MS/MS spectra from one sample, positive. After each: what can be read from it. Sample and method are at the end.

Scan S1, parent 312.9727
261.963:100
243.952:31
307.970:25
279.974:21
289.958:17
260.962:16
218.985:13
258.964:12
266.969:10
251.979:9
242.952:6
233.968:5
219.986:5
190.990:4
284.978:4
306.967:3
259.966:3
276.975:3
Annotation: Reads as inorganic or metal-containing ion. RT 34 s.

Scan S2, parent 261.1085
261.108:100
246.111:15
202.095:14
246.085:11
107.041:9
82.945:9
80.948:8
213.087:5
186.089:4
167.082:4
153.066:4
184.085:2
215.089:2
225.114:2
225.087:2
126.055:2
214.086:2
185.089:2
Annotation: Losses from the precursor: 2 H2O to 225.087. Likely formula C10H16N2O6 ([M+H]+, ion C10H17N2O6+). RT 39 s.

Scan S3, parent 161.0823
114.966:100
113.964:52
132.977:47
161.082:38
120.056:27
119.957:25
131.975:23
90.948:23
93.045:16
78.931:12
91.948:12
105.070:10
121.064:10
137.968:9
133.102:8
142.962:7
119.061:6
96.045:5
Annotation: Composition C8H9N4+; not identified further. A better scan would help confirm this. Much of the strong signal is not assigned to this ion. RT 29 s.

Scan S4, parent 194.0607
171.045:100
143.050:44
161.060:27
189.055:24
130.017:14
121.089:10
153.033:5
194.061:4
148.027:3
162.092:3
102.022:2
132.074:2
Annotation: Probably not a sample metabolite as such: calcium adduct ion, CaC7H12N3O+. RT 42 s.

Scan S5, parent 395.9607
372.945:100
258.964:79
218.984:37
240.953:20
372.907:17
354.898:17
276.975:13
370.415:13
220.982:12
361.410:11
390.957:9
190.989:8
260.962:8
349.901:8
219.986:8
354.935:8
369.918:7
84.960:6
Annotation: Reads as inorganic or metal-containing ion. RT 35 s.

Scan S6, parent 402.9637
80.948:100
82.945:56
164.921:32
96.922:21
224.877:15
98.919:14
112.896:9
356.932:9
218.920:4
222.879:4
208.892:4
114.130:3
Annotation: Reads as inorganic or metal-containing ion. RT 37 s.

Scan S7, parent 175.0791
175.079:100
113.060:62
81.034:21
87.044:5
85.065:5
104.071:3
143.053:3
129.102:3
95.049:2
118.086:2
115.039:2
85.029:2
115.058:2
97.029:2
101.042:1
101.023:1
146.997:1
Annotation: Ion formula probably C8H15O2S+. RT 57 s.

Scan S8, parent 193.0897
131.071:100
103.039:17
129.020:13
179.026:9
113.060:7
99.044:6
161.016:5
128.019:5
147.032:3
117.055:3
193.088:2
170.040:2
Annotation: Likely formula C8H17O3S ([M]+, ion C8H17O3S+). RT 47 s.
Ranked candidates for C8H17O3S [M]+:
- COC(=O)CC(O)CC[S+](C)C (in silico): 14%
- not listed: 86%

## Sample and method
Source given for the study: environmental samples
MS platform: Q Exactive
Study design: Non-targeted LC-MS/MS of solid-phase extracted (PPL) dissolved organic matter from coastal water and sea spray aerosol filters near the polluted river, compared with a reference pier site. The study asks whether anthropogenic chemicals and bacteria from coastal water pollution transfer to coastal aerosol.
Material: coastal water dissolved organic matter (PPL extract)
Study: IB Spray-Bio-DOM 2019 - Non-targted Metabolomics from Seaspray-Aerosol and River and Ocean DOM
